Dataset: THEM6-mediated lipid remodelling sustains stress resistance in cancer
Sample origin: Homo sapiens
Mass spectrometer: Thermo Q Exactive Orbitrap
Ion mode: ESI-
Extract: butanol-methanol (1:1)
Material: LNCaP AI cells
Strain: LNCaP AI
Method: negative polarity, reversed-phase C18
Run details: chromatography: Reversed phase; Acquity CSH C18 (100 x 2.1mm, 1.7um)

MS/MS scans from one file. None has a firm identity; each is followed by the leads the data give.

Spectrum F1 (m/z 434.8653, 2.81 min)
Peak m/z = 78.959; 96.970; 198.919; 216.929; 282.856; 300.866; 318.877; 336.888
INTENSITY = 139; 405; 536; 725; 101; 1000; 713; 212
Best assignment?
Reads as inorganic or metal-containing ion. Estimated probability 0.80.

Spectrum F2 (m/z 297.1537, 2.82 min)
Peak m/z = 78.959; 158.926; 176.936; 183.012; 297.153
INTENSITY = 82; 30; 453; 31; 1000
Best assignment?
Reads as inorganic or metal-containing ion. Estimated probability 0.80.

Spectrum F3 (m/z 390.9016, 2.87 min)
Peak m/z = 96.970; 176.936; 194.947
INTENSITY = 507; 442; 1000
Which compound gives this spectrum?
Reads as inorganic or metal-containing ion. Estimated probability 0.80.

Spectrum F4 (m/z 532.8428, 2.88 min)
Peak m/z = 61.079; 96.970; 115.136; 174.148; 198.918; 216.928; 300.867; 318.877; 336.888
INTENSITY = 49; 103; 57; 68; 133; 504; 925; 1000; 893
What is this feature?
Reads as inorganic or metal-containing ion. Estimated probability 0.80.

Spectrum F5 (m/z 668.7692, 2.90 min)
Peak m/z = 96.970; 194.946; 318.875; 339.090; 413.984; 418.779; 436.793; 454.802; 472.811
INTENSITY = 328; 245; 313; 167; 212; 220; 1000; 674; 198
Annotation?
Reads as inorganic or metal-containing ion. Estimated probability 0.80.

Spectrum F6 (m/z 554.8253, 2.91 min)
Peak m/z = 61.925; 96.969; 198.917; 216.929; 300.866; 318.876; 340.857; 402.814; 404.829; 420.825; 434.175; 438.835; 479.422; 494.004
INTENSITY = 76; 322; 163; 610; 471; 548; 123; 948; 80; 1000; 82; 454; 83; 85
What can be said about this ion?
Reads as inorganic or metal-containing ion. Estimated probability 0.80.

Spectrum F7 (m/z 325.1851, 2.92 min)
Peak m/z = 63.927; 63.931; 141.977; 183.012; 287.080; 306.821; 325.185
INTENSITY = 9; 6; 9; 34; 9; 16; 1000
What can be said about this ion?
Ion formula probably C18H29O3S-.

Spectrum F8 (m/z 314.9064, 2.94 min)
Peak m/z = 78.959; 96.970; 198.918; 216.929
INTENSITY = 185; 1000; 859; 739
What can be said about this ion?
Reads as inorganic or metal-containing ion. Estimated probability 0.80.

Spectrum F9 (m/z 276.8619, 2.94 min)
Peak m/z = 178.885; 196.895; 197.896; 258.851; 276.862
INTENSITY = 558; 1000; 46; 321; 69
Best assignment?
Reads as inorganic or metal-containing ion. Estimated probability 0.80.

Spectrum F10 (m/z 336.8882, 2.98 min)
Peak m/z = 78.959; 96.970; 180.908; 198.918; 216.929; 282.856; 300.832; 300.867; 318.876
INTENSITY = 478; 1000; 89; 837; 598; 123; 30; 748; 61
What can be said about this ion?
Reads as inorganic or metal-containing ion. Estimated probability 0.80.

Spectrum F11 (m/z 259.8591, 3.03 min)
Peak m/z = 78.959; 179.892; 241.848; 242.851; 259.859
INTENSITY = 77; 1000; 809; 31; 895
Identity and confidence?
Reads as inorganic or metal-containing ion. Estimated probability 0.80.

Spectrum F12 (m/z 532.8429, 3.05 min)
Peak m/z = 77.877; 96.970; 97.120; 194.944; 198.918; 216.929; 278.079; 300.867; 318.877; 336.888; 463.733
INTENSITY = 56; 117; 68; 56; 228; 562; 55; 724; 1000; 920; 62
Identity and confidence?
Reads as inorganic or metal-containing ion. Estimated probability 0.80.

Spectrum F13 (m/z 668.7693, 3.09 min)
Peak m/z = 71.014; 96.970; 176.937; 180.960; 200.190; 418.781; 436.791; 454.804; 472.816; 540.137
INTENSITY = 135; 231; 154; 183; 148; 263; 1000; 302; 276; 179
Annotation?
Reads as inorganic or metal-containing ion. Estimated probability 0.80.

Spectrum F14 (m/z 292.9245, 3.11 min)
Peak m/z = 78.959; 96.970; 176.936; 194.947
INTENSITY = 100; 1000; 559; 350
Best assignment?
Reads as inorganic or metal-containing ion. Estimated probability 0.80.

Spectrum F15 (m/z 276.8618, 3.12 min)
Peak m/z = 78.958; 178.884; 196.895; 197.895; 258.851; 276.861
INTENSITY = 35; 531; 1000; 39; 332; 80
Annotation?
Reads as inorganic or metal-containing ion. Estimated probability 0.80.

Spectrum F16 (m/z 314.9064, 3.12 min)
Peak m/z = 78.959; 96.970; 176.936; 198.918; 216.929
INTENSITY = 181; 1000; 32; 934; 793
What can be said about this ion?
Reads as inorganic or metal-containing ion. Estimated probability 0.80.

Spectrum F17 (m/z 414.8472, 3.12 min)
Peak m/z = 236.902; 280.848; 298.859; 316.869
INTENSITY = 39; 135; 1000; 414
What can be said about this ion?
Reads as inorganic or metal-containing ion. Estimated probability 0.80.

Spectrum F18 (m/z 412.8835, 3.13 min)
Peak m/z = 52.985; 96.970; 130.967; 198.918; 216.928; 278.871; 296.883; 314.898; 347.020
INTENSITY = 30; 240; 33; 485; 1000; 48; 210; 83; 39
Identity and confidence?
Reads as inorganic or metal-containing ion. Estimated probability 0.80.

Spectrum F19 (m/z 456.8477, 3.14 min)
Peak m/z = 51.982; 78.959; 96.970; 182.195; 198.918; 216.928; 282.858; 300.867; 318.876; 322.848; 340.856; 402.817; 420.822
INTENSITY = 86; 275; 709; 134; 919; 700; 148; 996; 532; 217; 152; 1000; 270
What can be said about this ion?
Reads as inorganic or metal-containing ion. Estimated probability 0.80.

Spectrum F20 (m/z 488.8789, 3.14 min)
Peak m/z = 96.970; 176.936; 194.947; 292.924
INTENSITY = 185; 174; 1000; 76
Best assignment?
Reads as inorganic or metal-containing ion. Estimated probability 0.80.

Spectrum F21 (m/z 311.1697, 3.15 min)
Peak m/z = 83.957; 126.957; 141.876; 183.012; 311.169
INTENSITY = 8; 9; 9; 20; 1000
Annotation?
[M-H]- of C17H28O3S; a weak lead is C11-LAS, CCCCCCC(CCCC)c1ccc(S(=O)(=O)O)cc1 or something close to it.

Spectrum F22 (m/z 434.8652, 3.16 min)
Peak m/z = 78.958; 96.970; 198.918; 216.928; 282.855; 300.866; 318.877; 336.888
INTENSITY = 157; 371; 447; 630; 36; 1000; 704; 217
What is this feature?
Reads as inorganic or metal-containing ion. Estimated probability 0.80.

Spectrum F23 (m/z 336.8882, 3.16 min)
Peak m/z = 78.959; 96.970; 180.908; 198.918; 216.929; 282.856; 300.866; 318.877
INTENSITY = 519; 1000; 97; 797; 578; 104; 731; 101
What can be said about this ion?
Reads as inorganic or metal-containing ion. Estimated probability 0.80.

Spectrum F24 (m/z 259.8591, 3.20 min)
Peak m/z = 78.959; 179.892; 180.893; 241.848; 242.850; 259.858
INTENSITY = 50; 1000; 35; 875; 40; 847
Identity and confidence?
Reads as inorganic or metal-containing ion. Estimated probability 0.80.

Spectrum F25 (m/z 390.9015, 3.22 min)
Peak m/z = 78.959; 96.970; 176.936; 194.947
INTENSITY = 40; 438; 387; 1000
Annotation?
Reads as inorganic or metal-containing ion. Estimated probability 0.80.

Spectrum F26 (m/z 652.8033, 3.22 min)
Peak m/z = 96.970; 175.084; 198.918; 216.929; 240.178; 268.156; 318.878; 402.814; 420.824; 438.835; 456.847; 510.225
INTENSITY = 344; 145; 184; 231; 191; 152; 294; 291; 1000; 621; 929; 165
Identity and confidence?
Reads as inorganic or metal-containing ion. Estimated probability 0.80.

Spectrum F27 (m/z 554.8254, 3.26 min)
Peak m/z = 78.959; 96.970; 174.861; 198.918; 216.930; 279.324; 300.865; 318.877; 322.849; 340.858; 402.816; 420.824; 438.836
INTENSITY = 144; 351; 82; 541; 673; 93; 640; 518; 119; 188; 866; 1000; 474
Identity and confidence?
Reads as inorganic or metal-containing ion. Estimated probability 0.80.

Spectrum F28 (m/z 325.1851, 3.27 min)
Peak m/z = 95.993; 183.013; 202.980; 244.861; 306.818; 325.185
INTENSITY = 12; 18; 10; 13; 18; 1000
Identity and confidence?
Ion formula probably C18H29O3S-.

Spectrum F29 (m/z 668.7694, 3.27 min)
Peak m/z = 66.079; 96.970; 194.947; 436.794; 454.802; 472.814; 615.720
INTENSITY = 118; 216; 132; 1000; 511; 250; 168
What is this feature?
Reads as inorganic or metal-containing ion. Estimated probability 0.80.
